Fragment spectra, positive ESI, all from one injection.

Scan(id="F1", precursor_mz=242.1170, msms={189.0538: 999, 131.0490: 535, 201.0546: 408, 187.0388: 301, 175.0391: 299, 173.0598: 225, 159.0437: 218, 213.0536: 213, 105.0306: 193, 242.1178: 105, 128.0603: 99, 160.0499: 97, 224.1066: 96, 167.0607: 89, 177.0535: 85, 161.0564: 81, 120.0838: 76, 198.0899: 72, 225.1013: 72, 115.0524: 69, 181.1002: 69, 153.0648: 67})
Composition C15H16NO2+; not identified further. Possibly formed in the source. Some main peaks are unassigned, so the spectrum may be mixed. Observed at 3.1 min.

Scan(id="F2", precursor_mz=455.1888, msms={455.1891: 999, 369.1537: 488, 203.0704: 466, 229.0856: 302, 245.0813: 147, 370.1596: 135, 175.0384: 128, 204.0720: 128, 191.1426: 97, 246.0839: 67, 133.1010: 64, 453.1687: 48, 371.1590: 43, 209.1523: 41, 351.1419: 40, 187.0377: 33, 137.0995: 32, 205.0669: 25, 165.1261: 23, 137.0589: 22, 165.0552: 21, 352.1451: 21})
Likely formula C20H32O10 ([M+Na]+, ion C20H32NaO10+). Confidence 0.75. Observed at 3.1 min.
Annotated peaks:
133.1010 C10H13+
137.0589 C8H9O2+
165.1261 C11H17O+
175.0384 C10H7O3+
187.0377 C11H7O3+
191.1426 C13H19O+
203.0704 C12H11O3+
205.0669 C6H14NaO6+
209.1523 C13H21O2+
229.0856 C14H13O3+
369.1537 C18H25O8+
455.1891 C20H32NaO10+ precursor

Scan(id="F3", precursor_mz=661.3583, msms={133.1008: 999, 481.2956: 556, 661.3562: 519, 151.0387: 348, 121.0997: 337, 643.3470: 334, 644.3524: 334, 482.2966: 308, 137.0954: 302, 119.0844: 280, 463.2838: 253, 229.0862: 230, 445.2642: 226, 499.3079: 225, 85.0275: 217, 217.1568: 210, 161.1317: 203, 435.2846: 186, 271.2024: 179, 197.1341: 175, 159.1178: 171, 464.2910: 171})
Best ion formula, uncertain: C36H53O11+. Confidence 0.82. Observed at 3.1 min.
Annotated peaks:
85.0275 C4H5O2+
119.0844 C9H11+
133.1008 C10H13+
137.0954 C9H13O+
151.0387 C8H7O3+
161.1317 C12H17+
217.1568 C15H21O+
229.0862 C14H13O3+
445.2642 C19H41O11+
463.2838 C30H39O4+
464.2910 C30H40O4+•
481.2956 C30H41O5+
643.3470 C36H51O10+
644.3524 C36H52O10+•
661.3562 C36H53O11+ precursor

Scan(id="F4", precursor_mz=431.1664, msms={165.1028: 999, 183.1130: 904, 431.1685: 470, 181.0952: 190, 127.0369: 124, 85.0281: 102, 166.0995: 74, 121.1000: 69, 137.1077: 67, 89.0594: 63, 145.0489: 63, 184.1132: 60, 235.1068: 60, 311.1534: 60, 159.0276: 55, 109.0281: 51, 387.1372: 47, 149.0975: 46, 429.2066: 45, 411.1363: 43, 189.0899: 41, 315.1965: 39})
Best ion formula, uncertain: C18H27N2O10+. Observed at 3.1 min.

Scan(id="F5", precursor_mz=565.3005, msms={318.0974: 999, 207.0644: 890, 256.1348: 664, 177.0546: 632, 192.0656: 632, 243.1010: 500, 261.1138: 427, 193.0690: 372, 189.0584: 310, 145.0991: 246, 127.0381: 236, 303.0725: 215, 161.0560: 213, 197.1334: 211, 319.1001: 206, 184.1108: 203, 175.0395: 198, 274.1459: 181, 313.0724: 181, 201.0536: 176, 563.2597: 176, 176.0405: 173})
No annotation. Observed at 3.2 min.

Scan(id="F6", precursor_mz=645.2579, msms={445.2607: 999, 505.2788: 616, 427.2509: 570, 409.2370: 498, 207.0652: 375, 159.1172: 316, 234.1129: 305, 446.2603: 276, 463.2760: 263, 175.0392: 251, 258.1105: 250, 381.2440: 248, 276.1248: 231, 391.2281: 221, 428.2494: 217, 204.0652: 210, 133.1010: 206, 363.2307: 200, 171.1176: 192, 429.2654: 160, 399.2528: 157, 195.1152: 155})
Likely formula C30H44O13S ([M+H]+, ion C30H45O13S+). Confidence 0.77. Observed at 3.2 min.
Annotated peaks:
133.1010 C10H13+
159.1172 C12H15+
175.0392 C10H7O3+
195.1152 C15H15+
207.0652 C11H11O4+
363.2307 C25H31O2+
381.2440 C22H37O3S+
391.2281 C23H35O3S+
429.2654 C23H41O5S+

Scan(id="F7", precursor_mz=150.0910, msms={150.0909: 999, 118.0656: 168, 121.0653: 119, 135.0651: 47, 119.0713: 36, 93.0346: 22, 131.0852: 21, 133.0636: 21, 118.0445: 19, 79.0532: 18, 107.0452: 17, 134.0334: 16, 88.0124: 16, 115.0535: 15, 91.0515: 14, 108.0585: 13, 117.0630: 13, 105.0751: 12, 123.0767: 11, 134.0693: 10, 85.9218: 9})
Best ion formula, uncertain: C9H12NO+. This scan alone may not settle the call. Confidence 0.83. Observed at 3.2 min.
Annotated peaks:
79.0532 C6H7+
115.0535 C9H7+
118.0656 C8H8N+
121.0653 C8H9O+
133.0636 C9H9O+
150.0909 C9H12NO+ precursor

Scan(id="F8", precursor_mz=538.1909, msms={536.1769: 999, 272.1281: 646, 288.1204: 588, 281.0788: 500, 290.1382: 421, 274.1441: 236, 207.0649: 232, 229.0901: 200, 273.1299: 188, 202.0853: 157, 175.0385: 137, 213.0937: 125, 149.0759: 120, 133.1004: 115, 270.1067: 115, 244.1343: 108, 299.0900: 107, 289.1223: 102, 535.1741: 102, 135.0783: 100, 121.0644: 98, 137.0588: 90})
Best ion formula, uncertain: C25H32NO12+. Confidence 0.83. Observed at 3.2 min.
Annotated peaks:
121.0644 C8H9O+
133.1004 C10H13+
137.0588 C8H9O2+
175.0385 C10H7O3+
202.0853 C12H12NO2+
207.0649 C11H11O4+
229.0901 C7H17O8+
272.1281 C16H18NO3+
274.1441 C16H20NO3+
281.0788 C17H13O4+
288.1204 C13H20O7+•
290.1382 C16H20NO4+
299.0900 C17H15O5+

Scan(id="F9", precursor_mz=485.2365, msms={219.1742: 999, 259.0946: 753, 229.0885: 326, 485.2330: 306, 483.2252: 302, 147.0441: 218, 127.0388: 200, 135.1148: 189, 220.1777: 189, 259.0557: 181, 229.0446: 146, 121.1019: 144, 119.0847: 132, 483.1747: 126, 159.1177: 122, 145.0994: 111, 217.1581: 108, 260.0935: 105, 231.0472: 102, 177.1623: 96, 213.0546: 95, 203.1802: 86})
Best ion formula, uncertain: C24H37O10+. Confidence 0.57. Observed at 3.2 min.
Annotated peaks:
119.0847 C9H11+
127.0388 C6H7O3+
147.0441 C9H7O2+
177.1623 C13H21+
213.0546 C13H9O3+
217.1581 C15H21O+
219.1742 C15H23O+
259.0946 C15H15O4+
485.2330 C24H37O10+ precursor

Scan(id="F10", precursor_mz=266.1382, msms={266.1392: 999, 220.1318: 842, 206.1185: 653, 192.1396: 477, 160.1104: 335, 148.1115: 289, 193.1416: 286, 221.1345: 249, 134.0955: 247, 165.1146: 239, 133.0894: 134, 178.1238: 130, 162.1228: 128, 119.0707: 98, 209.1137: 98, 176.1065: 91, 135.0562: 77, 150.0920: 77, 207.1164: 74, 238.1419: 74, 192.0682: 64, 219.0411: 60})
Composition C14H20NO4+; not identified further. This scan alone may not settle the call. Observed at 3.3 min.

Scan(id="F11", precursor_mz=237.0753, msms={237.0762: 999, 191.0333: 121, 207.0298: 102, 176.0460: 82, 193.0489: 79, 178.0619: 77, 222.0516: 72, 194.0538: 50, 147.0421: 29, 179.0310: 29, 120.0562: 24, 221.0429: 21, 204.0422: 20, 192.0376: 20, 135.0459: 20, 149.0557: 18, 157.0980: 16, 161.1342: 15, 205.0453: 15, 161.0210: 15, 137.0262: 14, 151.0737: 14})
Composition C12H13O5+; not identified further. This scan alone may not settle the call. Confidence 0.98. Observed at 3.3 min.
Chance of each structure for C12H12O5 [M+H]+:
3,6,7-trimethoxy-1-benzofuran-2-carbaldehyde, COc1ccc2c(OC)c(C=O)oc2c1OC, p=12%
6,7,8-trimethoxychromen-2-one, COc1cc2ccc(=O)oc2c(OC)c1OC, p=9%
5,7,8-Trimethoxycoumarin, COc1cc(OC)c2ccc(=O)oc2c1OC, p=8%
5,6,7-Trimethoxycoumarin, COc1cc2oc(=O)ccc2c(OC)c1OC, p=4%
4,7,8-trimethoxychromen-2-one, COc1ccc2c(OC)cc(=O)oc2c1OC, p=3%
something else, p=64%
Annotated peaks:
120.0562 C8H8O+•
176.0460 C10H8O3+•
178.0619 C10H10O3+•
191.0333 C10H7O4+
193.0489 C10H9O4+
221.0429 C11H9O5+
222.0516 C11H10O5+•
237.0762 C12H13O5+ precursor

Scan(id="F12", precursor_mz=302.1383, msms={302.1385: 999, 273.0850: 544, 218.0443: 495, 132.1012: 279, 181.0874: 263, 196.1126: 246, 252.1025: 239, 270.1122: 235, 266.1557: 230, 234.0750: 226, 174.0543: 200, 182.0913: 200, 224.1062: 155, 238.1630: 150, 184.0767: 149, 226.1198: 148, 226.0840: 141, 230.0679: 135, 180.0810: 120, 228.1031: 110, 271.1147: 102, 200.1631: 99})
Composition C17H20NO4+; not identified further. Observed at 3.3 min.

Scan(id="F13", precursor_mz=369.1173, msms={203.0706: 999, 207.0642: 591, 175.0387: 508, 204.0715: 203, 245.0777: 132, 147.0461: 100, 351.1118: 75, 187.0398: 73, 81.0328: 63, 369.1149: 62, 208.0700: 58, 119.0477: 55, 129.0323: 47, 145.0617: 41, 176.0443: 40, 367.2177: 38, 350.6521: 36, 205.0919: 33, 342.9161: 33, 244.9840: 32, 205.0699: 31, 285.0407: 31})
Likely formula C17H20O9 ([M+H]+, ion C17H21O9+). This scan alone may not settle the call. Confidence 0.83. Observed at 3.3 min.
Annotated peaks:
81.0328 C5H5O+
129.0323 C9H5O+
175.0387 C10H7O3+
203.0706 C12H11O3+
207.0642 C11H11O4+
369.1149 C17H21O9+ precursor

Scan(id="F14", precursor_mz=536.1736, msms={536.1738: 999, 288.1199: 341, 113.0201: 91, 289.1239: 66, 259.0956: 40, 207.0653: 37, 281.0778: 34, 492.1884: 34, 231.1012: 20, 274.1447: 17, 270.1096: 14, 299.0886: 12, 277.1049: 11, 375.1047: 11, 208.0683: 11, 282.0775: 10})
Best ion formula, uncertain: C23H31NNaO12+. This scan alone may not settle the call. Confidence 0.69. Observed at 3.3 min.
Annotated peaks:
113.0201 C3H6NaO3+
207.0653 C11H11O4+
231.1012 C14H15O3+
259.0956 C15H15O4+
270.1096 C14H17NNaO3+
281.0778 C15H14NaO4+
288.1199 C14H19NNaO4+
536.1738 C23H31NNaO12+ precursor

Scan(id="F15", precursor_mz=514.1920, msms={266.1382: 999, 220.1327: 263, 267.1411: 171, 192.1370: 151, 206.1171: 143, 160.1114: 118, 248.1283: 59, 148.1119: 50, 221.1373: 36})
Best ion formula, uncertain: C23H32NO12+. This ion alone may not settle the call. Confidence 0.64. Observed at 3.3 min.
Annotated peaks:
148.1119 C10H14N+
160.1114 C11H14N+
192.1370 C12H18NO+
206.1171 C12H16NO2+
220.1327 C13H18NO2+
248.1283 C14H18NO3+
266.1382 C14H20NO4+

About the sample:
Sample origin: Citrus sinensis
Mass spectrometer: maXis 4G
Preparation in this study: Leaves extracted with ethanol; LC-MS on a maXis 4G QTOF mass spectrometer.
Material: leaf
Extract: ethanol
Method: maXis 4G LC-MS
Title: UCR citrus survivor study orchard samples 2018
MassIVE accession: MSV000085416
